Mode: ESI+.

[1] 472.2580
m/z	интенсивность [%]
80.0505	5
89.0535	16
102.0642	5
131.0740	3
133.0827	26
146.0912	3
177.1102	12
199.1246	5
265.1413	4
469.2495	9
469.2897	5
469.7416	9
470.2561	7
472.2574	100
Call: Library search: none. Formula: undetermined. Small ions: 102.0642 C3H8N3O+, 80.0505 C5H6N+. It comes off at 170 s.

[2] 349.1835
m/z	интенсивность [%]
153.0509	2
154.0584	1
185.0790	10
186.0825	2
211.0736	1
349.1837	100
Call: Likely heptaethylene glycol, OCCOCCOCCOCCOCCOCCOCCO (C14H30O8, [M+Na]+). Class: Organooxygen compounds. This ion alone may not settle the call. It comes off at 134 s.

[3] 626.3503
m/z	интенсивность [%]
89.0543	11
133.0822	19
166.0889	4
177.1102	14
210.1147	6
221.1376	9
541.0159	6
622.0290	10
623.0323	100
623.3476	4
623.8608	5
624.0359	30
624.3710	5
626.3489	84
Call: Best ion formula, uncertain: C32H52NO11+. This scan alone may not settle the call. Some main peaks are unassigned, so the spectrum may be mixed. It comes off at 178 s.

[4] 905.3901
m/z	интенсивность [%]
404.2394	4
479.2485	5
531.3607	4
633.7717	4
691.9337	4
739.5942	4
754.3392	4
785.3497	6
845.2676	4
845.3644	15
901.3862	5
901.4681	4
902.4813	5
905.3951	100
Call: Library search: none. Formula: undetermined. Losses from the precursor: C2H4O2 to 845.3644. It comes off at 260 s.

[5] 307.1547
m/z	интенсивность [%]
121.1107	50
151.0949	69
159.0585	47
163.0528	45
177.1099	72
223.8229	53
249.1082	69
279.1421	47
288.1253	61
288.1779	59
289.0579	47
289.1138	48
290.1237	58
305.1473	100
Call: Best ion formula, uncertain: C17H23O5+. This scan alone may not settle the call. It comes off at 156 s.

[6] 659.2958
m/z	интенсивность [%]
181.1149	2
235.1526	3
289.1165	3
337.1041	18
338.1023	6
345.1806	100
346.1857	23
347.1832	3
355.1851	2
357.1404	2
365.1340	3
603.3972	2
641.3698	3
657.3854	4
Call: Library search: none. Candidate ion formulas, none certain: C35H48O10P+ 0.08. It comes off at 261 s.

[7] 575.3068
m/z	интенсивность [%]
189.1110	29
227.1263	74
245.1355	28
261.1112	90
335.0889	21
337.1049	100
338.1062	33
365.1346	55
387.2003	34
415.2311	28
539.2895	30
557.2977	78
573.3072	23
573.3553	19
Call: Ion formula C28H47O12+; adduct and structure open. This scan alone may not settle the call. It comes off at 224 s.

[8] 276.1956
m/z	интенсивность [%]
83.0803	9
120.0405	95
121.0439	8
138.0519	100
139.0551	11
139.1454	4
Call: Ion formula C17H26NO2+; adduct and structure open. Some main peaks are unassigned, so the spectrum may be mixed. It comes off at 309 s.

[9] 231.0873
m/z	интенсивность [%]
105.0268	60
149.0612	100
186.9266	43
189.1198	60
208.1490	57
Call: Best ion formula, uncertain: C10H15O6+. May be an in-source fragment. It comes off at 50 s.

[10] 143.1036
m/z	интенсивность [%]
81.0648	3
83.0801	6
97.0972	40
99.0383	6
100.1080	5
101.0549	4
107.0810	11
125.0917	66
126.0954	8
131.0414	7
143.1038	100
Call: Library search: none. Formula: undetermined. Losses from the precursor: H2O to 125.0917, 2 H2O to 107.0810, CH2O2 to 97.0972. It comes off at 152 s.

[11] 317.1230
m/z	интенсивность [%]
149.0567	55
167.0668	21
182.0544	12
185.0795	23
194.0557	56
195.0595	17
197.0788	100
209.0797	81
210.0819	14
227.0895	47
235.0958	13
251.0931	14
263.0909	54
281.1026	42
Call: C14H21O8+; most likely C14H20O8 as [M+H]+. No structure assigned. It comes off at 134 s.
Fragment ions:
185.0795: C9H13O4+
197.0788: C10H13O4+
209.0797: C11H13O4+
227.0895: C11H15O5+ (C3H6O3 lost)
235.0958: C13H15O4+ (CH6O4 lost)
263.0909: C14H15O5+ (3 H2O lost)
281.1026: C14H17O6+ (2 H2O lost)

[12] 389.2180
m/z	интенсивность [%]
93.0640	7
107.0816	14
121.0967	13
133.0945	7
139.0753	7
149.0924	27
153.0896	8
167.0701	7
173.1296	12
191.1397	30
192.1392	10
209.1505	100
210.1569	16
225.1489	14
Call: C19H33O8+; most likely C19H32O8 as [M+H]+. No structure assigned. Class: Fatty Acyls. This scan alone may not settle the call. It comes off at 147 s.
Fragment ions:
139.0753: C8H11O2+
153.0896: C9H13O2+
167.0701: C9H11O3+
209.1505: C13H21O2+
225.1489: C13H21O3+

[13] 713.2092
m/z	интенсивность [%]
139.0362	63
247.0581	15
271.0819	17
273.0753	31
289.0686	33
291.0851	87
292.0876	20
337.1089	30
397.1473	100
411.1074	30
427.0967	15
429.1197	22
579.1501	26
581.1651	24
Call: C35H37O16+; most likely C35H36O16 as [M+H]+. No structure assigned. It comes off at 132 s.
Fragment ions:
247.0581: C13H11O5+
271.0819: C12H15O7+
273.0753: C15H13O5+
289.0686: C15H13O6+
291.0851: C15H15O6+
397.1473: C19H25O9+
427.0967: C22H19O9+
579.1501: C30H27O12+
581.1651: C30H29O12+

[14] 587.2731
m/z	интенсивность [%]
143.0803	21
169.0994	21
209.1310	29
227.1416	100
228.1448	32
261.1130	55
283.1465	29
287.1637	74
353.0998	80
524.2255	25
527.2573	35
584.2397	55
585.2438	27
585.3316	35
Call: Best ion formula, uncertain: C28H43O13+. This ion alone may not settle the call. Some main peaks are unassigned, so the spectrum may be mixed. It comes off at 221 s.

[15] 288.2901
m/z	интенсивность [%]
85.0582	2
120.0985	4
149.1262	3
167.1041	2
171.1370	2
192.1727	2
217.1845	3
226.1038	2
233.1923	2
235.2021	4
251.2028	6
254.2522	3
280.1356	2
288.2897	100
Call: Best ion formula, uncertain: C17H38NO2+. This scan alone may not settle the call. It comes off at 225 s.

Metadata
Sample origin: Homo sapiens
Mass spectrometer: maXis
Clinical group: healthy
Material: skin
Dataset: DrugMetabolism
Repository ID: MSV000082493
